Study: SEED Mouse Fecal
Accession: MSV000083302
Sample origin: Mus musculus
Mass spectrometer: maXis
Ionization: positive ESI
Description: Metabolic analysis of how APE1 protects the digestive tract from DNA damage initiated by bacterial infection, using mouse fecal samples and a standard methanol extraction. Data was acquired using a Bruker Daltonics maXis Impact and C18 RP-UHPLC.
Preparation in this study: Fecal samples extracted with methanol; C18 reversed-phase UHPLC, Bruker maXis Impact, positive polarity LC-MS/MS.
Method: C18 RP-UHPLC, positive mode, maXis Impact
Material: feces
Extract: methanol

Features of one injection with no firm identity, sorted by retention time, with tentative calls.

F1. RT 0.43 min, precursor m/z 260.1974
84.0816 999 C5H10N+ (loss of C7H16N2O3)
86.0978 218 C5H12N+ (loss of C7H14N2O3)
130.0494 145 C5H8NO3+ (loss of C7H18N2)
129.1038 96 C6H13N2O+ (loss of C6H13NO2)
130.0867 84 C6H12NO2+ (loss of C6H14N2O)
132.1025 73 C6H14NO2+ (loss of C6H12N2O)
195.1116 70
84.0452 66 C4H6NO+ (loss of C8H20N2O2)
147.1143 64 C6H15N2O2+ (loss of C6H11NO)
243.1705 63 C12H23N2O3+ (loss of NH3)
136.0767 59 C8H10NO+ (loss of C4H16N2O2)
85.0846 57
110.0727 56 C5H8N3+ (loss of C7H18O3)
246.0887 56
72.0816 52 C4H10N+ (loss of C8H16N2O3)
202.1019 52
147.0747 50
200.1291 42 C10H18NO3+ (loss of C2H8N2)
127.0514 42 C5H7N2O2+ (loss of C7H19NO)
174.1038 40
226.1443 38
166.0635 33
101.0593 32
175.1169 32
116.0693 31
258.1447 31
131.0570 31
260.1959 29 C12H26N3O3+ (precursor)
Annotation: Tentatively H-Lys-Leu-OH, CC(C)CC(NC(=O)C(N)CCCCN)C(=O)O or a related isomer (C12H25N3O3, [M+H]+).
Chance of each structure for C12H25N3O3 [M+H]+: Lysyl-Isoleucine, CCC(C)C(NC(=O)C(N)CCCCN)C(=O)O (0.09) | isoleucyl-lysine, CCC(C)C(N)C(=O)NC(CCCCN)C(=O)O (0.05) | H-Lys-Leu-OH, CC(C)CC(NC(=O)C(N)CCCCN)C(=O)O (0.05) | 6-amino-2-(2-aminohexanoylamino)hexanoic acid, CCCCC(N)C(=O)NC(CCCCN)C(=O)O (0.03) | not listed (0.78)

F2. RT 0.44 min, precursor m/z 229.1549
142.0867 999 C7H12NO2+ (loss of C4H9NO)
229.1548 930 C11H21N2O3+ (precursor)
70.0661 143 C4H8N+ (loss of C7H13NO3)
114.0557 102 C5H8NO2+ (loss of C6H13NO)
124.0761 99 C7H10NO+ (loss of C4H11NO2)
84.0813 98 C5H10N+ (loss of C6H11NO3)
114.0920 82 C6H12NO+ (loss of C5H9NO2)
86.0973 82 C5H12N+ (loss of C6H9NO3)
130.0872 81 C6H12NO2+ (loss of C5H9NO)
143.0891 69
110.0723 61
129.1025 50 C6H13N2O+ (loss of C5H8O2)
175.1190 49
84.0463 43
96.0818 43 C6H10N+ (loss of C5H11NO3)
170.0821 41 C8H12NO3+ (loss of C3H9N)
98.0611 37
116.0714 34
136.0812 32
126.0941 30
112.0886 30
147.1135 29
95.0599 25
82.0638 24
68.0525 20
167.0710 20
161.0096 19
94.0676 19
Annotation: [M]+ of C11H21N2O3; best candidate, uncertain: Tmap, CC(C(=O)N1CCCC1C(=O)[O-])[N+](C)(C)C.
Chance of each structure: Tmap, CC(C(=O)N1CCCC1C(=O)[O-])[N+](C)(C)C as [M]+ (0.65) | C[N+](C)(C)CCC(=O)N1CCCC1C(=O)O as [M]+ (in silico) (0.03) | not listed (0.32)

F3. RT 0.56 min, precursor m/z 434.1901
434.1882 999 C17H32N5O4S2+ (precursor)
169.0985 531 C8H13N2O2+
201.0704 403
127.0877 303 C6H11N2O+
323.1599 208 C12H27N4O2S2+ (loss of C5H5NO2)
306.1295 130 C15H20N3O2S+ (loss of C2H12N2O2S)
392.1824 118 C15H30N5O3S2+ (loss of C2H2O)
374.1692 108 C15H28N5O2S2+ (loss of C2H4O2)
272.1446 107 C12H22N3O2S+ (loss of C5H10N2O2S)
159.0591 98 C6H11N2OS+
240.1726 98 C12H22N3O2+ (loss of C5H10N2O2S2)
416.1807 98 C17H30N5O3S2+ (loss of H2O)
183.1139 87 C9H15N2O2+
393.1845 83
289.1696 75
257.1965 75
170.1006 73
266.0959 72 C12H16N3O2S+ (loss of C5H16N2O2S)
304.1150 71
151.0858 63
417.1699 61
129.1005 60
155.1180 57 C8H15N2O+
112.1134 53 C7H14N+
267.1799 53
418.1697 50
222.1589 49
173.0935 48 C7H13N2O3+
Annotation: C17H32N5O4S2+; most likely C17H31N5O4S2 as [M+H]+. No structure assigned. This scan alone may not settle the call.

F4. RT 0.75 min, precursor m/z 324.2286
236.1288 999 C13H18NO3+ (loss of C4H12N2)
137.0600 374 C8H9O2+ (loss of C9H21N3O)
307.2021 145 C17H27N2O3+ (loss of NH3)
175.1192 127
237.1354 96
120.0805 90 C8H10N+
179.0709 85 C10H11O3+ (loss of C7H19N3)
138.0639 82
70.0660 80 C4H8N+
324.2294 71 C17H30N3O3+ (precursor)
178.0870 57 C10H12NO2+ (loss of C7H18N2O)
84.0820 50 C5H10N+
147.1112 49
267.1149 48
130.0956 44
129.1033 42 C6H13N2O+ (loss of C11H17NO2)
144.0810 38
238.1416 37
130.0693 35
132.0802 34
72.0807 34
131.0924 33
158.0918 33
218.1112 32
200.1087 31
269.1209 30
116.0705 27
322.1843 27
Annotation: C17H30N3O3+; most likely C17H29N3O3 as [M+H]+. No structure assigned. Class: Phenols. This scan alone may not settle the call.
Chance of each structure for C17H29N3O3 [M+H]+: COc1cc(CCC(=O)NCCCNCCCCN)ccc1O (in silico) (0.17) | COc1cc(CCC(=O)NCCCCNCCCN)ccc1O (in silico) (0.03) | not listed (0.80)

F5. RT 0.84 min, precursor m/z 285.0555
146.0609 999 C9H8NO+ (loss of C2H5NO4S)
188.0716 876 C11H10NO2+ from *C(Cc1c[nH]c2ccccc12)C(=O)O
118.0661 208 C8H8N+ from *c1c[nH]c2ccccc12
144.0812 202 C10H10N+ (loss of CH3NO5S)
189.0758 167
159.0923 153 C10H11N2+ tryptophan immonium
132.0815 114 C9H10N+ from *Cc1c[nH]c2ccccc12
170.0617 113
147.0631 109
143.0723 62 C7H11O3+ (loss of C4H2N2O2S)
157.0785 61
129.1017 50
158.0874 39
130.0655 38
175.1191 38
142.0659 36
110.0732 35
119.0687 34
203.0825 34
84.0826 29
115.0534 28
176.0706 26
121.0659 25
148.0607 25
86.0968 24
91.0542 23
160.0768 22
215.1393 22
Annotation: [M+H]+ of C11H12N2O5S, probably 3-(1H-indol-3-yl)-2-(sulfoamino)propanoic acid, O=C(O)C(Cc1c[nH]c2ccccc12)NS(=O)(=O)O.
Chance of each structure for C11H12N2O5S [M+H]+: 3-(1H-indol-3-yl)-2-(sulfoamino)propanoic acid, O=C(O)C(Cc1c[nH]c2ccccc12)NS(=O)(=O)O (0.73) | not listed (0.27)

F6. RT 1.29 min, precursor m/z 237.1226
120.0818 999 C8H10N+ (loss of C4H7NO3)
121.0647 254 C8H9O+ (loss of C4H8N2O2)
149.0599 128 C9H9O2+ (loss of C3H8N2O)
166.0849 124
103.0554 118 C8H7+ (loss of C4H10N2O3)
121.0849 100
123.0802 90 C8H11O+ (loss of C4H6N2O2)
220.1351 84
132.0792 53
79.0549 44 C6H7+ (loss of C6H10N2O3)
179.1084 44 C11H15O2+ (loss of CH2N2O)
110.0719 44
131.0066 38
72.0825 36
97.0663 33
107.0514 32
93.0697 30
159.1150 26
192.0972 23
150.0624 22
Annotation: C12H17N2O3+; most likely C12H16N2O3 as [M+H]+. No structure assigned. Class: Carboxylic acids and derivatives. This scan alone may not settle the call.
Chance of each structure for C12H16N2O3 [M+H]+: Ala-phe, CC(N)C(=O)NC(Cc1ccccc1)C(=O)O (0.25) | beta-Ala-Phe, NCCC(=O)NC(Cc1ccccc1)C(=O)O (0.05) | not listed (0.70)

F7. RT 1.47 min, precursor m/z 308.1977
308.1977 999 C16H26N3O3+ (precursor)
137.1081 602 C8H13N2+ (loss of C8H13NO3)
264.2058 402
221.1653 295 C13H21N2O+ (loss of C3H5NO2)
129.1039 184 C6H13N2O+ (loss of C10H13NO2)
266.1886 157 C14H24N3O2+ (loss of C2H2O)
220.1832 135 C13H22N3+ (loss of C3H4O3)
249.1072 118
151.0408 116 C8H7O3+ (loss of C8H19N3)
265.2146 101
262.1947 93 C15H24N3O+ (loss of CH2O2)
156.0770 88 C6H10N3O2+ (loss of C10H16O)
197.0430 87
205.1725 74 C13H21N2+ (loss of C3H5NO3)
110.0696 66
130.0890 66
290.1883 65 C16H24N3O2+ (loss of H2O)
121.0275 64
253.1407 64
95.0508 59 C6H7O+
193.0853 57
120.0791 52
196.0611 51
222.1990 49
112.0430 49
122.0323 46
274.0896 46
Annotation: C16H26N3O3+; most likely C16H25N3O3 as [M+H]+. No structure assigned. This scan alone may not settle the call.

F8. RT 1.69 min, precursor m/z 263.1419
137.0605 999 C8H9O2+ (loss of C3H14N2OS)
86.0972 171 C5H12N+ (loss of C6H11NO3S)
144.0806 105 C10H10N+ (loss of CH13NO3S)
159.0916 93 C10H11N2+ (loss of CH12O3S)
250.1467 85
123.0793 67
72.0802 67 C4H10N+ (loss of C7H13NO3S)
261.1300 66
179.0699 60
221.0143 60
109.0661 47 C7H9O+ (loss of C4H14N2O2S)
132.0808 45 C9H10N+ (loss of C2H13NO3S)
120.0809 43 C8H10N+ (loss of C3H13NO3S)
139.0774 37
170.0601 33
110.0319 27
Annotation: C11H23N2O3S+; most likely C11H22N2O3S as [M+H]+. No structure assigned. Class: Carboxylic acids and derivatives. This scan alone may not settle the call.
